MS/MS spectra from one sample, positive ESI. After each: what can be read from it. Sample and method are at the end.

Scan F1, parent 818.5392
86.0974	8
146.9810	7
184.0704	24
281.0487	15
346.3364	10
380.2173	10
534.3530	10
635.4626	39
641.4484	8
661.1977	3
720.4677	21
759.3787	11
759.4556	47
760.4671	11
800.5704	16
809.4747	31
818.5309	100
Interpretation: Ion C44H78NNaO9P+, likely [M+Na]+ of C44H78NO9P; structure open. Observed at 5.2 min.
Peak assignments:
- 146.9810: C2H5NaO4P+
- 759.4556: C41H69NaO9P+
- 760.4671: C41H70NaO9P+•
- 818.5309: precursor

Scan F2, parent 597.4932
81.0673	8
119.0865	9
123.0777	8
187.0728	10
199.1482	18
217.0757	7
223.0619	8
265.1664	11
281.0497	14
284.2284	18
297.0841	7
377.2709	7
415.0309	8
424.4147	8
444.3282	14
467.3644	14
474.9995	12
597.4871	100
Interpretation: Ion formula probably C39H65O4+. A better scan would help confirm this. Observed at 5.2 min.

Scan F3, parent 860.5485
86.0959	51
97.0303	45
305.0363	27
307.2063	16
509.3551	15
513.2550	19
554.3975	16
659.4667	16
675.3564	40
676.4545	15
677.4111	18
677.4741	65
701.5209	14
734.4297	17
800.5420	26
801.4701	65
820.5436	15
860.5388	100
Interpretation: Tentatively the lipid PC 38:6;O2 (C46H80NO10P, [M+Na]+). Observed at 5.3 min.
Peak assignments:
- 86.0959: C5H12N+
- 307.2063: C22H27O+
- 801.4701: C43H71NaO10P+
- 860.5388: precursor

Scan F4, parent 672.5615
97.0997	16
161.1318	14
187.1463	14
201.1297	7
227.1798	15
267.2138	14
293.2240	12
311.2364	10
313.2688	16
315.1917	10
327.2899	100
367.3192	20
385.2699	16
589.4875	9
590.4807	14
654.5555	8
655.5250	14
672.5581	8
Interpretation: Ion formula probably C42H74NO5+. Observed at 6.7 min.
Peak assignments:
- 161.1318: C12H17+
- 227.1798: C17H23+
- 311.2364: C22H31O+
- 327.2899: C20H39O3+
- 367.3192: C23H43O3+
- 590.4807: C36H64NO5+
- 655.5250: C42H71O5+
- 672.5581: precursor

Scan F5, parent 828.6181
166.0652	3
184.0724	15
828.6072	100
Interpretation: Ion C46H87NO9P+, likely [M+H]+ of C46H86NO9P; structure open. A better scan would help confirm this. Observed at 6.5 min.
Peak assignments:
- 166.0652: C12H8N+
- 184.0724: C5H15NO4P+
- 828.6072: precursor

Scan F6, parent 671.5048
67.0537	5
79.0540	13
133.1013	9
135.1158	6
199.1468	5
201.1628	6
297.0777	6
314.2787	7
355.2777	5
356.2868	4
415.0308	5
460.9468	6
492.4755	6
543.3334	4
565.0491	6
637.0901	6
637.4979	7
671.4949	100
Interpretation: Small ions: 133.1013 C10H13+, 79.0540 C6H7+, 67.0537 C5H7+. Observed at 5.2 min.

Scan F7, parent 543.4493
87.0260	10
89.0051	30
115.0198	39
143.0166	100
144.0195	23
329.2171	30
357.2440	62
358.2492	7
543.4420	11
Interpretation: Tentatively dodecyl 3-(3-oxo-3-tetradecoxypropyl)sulfanylpropanoate, CCCCCCCCCCCCCCOC(=O)CCSCCC(=O)OCCCCCCCCCCCC or a related isomer (C32H62O4S, [M+H]+). Class: Carboxylic acids and derivatives. Observed at 6.8 min.
Structure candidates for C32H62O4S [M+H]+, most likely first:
- dodecyl 3-(3-oxo-3-tetradecoxypropyl)sulfanylpropanoate, CCCCCCCCCCCCCCOC(=O)CCSCCC(=O)OCCCCCCCCCCCC: 0.68
- something else: 0.32
Peak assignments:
- 87.0260: C4H7S+
- 89.0051: C3H5OS+
- 143.0166: C6H7O2S+
- 357.2440: C20H37O3S+
- 543.4420: precursor

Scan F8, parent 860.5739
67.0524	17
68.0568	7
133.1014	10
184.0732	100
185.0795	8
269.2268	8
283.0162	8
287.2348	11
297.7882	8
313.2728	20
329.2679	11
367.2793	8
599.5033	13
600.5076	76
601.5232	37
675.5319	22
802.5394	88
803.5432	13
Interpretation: Small ions: 133.1014 C10H13+. Observed at 5.6 min.

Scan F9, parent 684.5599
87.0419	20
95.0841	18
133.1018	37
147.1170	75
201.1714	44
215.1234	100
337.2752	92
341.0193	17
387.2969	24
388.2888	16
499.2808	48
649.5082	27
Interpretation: Ion formula probably C43H74NO5+. Observed at 6.6 min.
Peak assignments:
- 133.1018: C10H13+
- 147.1170: C11H15+
- 337.2752: C21H37O3+

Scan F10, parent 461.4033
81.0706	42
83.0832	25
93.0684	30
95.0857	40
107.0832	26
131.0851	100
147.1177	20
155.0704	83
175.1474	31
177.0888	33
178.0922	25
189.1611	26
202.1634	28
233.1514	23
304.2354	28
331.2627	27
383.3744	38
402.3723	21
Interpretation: Ion formula probably C30H53O3+. Observed at 5.5 min.
Peak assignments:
- 81.0706: C6H9+
- 95.0857: C7H11+
- 131.0851: C10H11+
- 147.1177: C11H15+
- 155.0704: C8H11O3+
- 175.1474: C13H19+
- 331.2627: C22H35O2+

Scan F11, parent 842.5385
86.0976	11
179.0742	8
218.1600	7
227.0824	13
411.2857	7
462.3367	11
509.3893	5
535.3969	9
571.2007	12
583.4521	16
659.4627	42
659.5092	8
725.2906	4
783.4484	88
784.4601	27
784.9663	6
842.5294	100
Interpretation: Ion formula probably C46H78NNaO9P+. Observed at 5.2 min.

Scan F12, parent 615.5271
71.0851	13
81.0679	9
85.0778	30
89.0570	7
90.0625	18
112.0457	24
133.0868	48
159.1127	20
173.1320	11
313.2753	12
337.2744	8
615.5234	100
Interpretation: Small ions: 173.1320 C13H17+, 133.0868 C6H13O3+, 71.0851 C5H11+. Possible markers: 133.0868 (polyethylene glycol unit). Observed at 5.9 min.

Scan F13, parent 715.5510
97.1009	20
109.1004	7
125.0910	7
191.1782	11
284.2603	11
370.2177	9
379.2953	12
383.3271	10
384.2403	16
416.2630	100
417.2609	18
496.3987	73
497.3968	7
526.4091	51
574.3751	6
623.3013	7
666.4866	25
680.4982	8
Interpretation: Candidate ion formulas, none certain: C39H75N2O9+ 0.26. Small ions: 109.1004 C8H13+, 97.1009 C7H13+. Observed at 5.3 min.

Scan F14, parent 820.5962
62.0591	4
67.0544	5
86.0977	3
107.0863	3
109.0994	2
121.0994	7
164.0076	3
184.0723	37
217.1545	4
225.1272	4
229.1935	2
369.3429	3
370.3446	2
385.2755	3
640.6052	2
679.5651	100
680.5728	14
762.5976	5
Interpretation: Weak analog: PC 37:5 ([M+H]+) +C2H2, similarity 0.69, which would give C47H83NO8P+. Observed at 6.8 min.

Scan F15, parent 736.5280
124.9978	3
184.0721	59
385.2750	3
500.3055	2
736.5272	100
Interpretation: Tentatively the lipid PC O-34:6 (C42H74NO7P, [M+H]+). A better scan would help confirm this. Observed at 5.7 min.
Peak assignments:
- 184.0721: C5H15NO4P+
- 385.2750: C25H37O3+
- 736.5272: precursor

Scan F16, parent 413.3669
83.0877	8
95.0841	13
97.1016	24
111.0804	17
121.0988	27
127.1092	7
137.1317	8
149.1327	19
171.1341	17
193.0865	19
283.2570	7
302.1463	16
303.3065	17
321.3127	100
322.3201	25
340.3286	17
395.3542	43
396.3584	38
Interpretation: Tentatively the lipid MG 22:1 (C25H48O4, [M+H]+). Observed at 5.4 min.
Peak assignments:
- 97.1016: C7H13+
- 111.0804: C7H11O+
- 137.1317: C10H17+
- 149.1327: C11H17+
- 321.3127: C22H41O+
- 395.3542: C25H47O3+

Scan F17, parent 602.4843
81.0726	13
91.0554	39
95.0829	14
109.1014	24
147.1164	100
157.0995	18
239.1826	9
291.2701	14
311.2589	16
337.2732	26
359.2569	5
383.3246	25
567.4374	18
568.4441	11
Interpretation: Ion formula probably C37H64NO5+. Observed at 6.0 min.
Peak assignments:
- 109.1014: C8H13+
- 147.1164: C11H15+
- 311.2589: C19H35O3+
- 337.2732: C21H37O3+
- 359.2569: C23H35O3+
- 567.4374: C37H59O4+
- 568.4441: C37H60O4+•

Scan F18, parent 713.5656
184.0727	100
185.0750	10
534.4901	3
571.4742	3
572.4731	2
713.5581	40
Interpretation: Ion formula probably C40H78N2O6P+. Class: Sphingolipids. Observed at 6.0 min.
Peak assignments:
- 184.0727: C5H15NO4P+
- 713.5581: precursor

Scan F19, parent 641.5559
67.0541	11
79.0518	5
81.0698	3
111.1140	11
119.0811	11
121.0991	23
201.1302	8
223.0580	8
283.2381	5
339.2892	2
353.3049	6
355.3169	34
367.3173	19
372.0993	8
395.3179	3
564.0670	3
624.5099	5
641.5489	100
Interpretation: Ion formula probably C42H73O4+. Observed at 6.0 min.

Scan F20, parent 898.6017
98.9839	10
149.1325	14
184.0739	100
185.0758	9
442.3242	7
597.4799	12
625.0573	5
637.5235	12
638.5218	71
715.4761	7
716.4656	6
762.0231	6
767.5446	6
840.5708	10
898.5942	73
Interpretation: Likely the lipid PC 44:10;O (C52H84NO9P, [M+H]+). Observed at 5.6 min.
Peak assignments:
- 98.9839: H4O4P+
- 149.1325: C11H17+
- 184.0739: C5H15NO4P+
- 716.4656: C41H67NO7P+
- 898.5942: precursor

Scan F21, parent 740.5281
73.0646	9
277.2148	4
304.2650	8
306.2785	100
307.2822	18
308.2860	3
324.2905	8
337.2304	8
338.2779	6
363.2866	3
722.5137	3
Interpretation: Likely LNAPE 18:2/N-18:2, CCCCCC=CCC=CCCCCCCCC(=O)NCCOP(=O)(O)OCC(O)COC(=O)CCCCCCCC=CCC=CCCCCC or a close isomer (C41H74NO8P, [M+H]+). Class: Glycerophospholipids. Observed at 5.3 min.
Structure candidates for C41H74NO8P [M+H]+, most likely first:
- LNAPE 18:2/N-18:2, CCCCCC=CCC=CCCCCCCCC(=O)NCCOP(=O)(O)OCC(O)COC(=O)CCCCCCCC=CCC=CCCCCC: 0.72
- CCCCCC=CCC=CCCCCCCCC(=O)N(CCOP(=O)(O)OCC(O)CO)C(=O)CCCCCCCC=CCC=CCCCCC: 0.03
- something else: 0.25
Peak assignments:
- 73.0646: C4H9O+
- 277.2148: C18H29O2+
- 304.2650: C20H34NO+
- 306.2785: C20H36NO+
- 324.2905: C20H38NO2+

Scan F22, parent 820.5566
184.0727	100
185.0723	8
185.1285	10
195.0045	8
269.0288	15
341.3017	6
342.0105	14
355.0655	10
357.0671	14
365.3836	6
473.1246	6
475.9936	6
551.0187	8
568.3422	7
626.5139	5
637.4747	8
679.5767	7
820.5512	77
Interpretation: Ion C46H79NO9P+, likely [M+H]+ of C46H78NO9P; structure open. Class: Glycerophospholipids. Observed at 5.7 min.
Peak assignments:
- 184.0727: C5H15NO4P+
- 195.0045: C5H8O6P+
- 568.3422: C30H51NO7P+
- 637.4747: C41H66O3P+
- 820.5512: precursor

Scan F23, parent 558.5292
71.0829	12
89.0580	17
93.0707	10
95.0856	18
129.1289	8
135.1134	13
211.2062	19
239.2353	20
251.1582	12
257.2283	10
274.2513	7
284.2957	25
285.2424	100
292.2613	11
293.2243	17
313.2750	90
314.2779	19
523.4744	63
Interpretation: Small ions: 95.0856 C7H11+, 93.0707 C7H9+. Observed at 6.7 min.

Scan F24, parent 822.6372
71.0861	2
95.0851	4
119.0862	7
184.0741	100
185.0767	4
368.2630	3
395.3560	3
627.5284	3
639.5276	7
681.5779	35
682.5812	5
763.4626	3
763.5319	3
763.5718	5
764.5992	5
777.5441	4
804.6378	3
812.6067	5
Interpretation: Likely the lipid PC O-40:5 (C48H88NO7P, [M+H]+). A better scan would help confirm this. Observed at 6.8 min.
Peak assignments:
- 95.0851: C7H11+
- 119.0862: C9H11+
- 184.0741: C5H15NO4P+
- 639.5276: C35H76O7P+
- 764.5992: C45H83NO6P+

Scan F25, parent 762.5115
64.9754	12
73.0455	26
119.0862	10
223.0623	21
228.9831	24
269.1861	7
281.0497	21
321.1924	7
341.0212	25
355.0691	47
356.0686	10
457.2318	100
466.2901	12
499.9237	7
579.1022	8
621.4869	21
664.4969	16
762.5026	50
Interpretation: Losses from the precursor: C2H8NO4P to 621.4869. Small ions: 119.0862 C9H11+. Observed at 5.2 min.

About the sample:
MS platform: 6560 Q-TOF LC/MS
Study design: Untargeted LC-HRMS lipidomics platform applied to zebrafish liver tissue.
Run type: pooled QC
Project: Lipidomics of zebrafish liver tissues
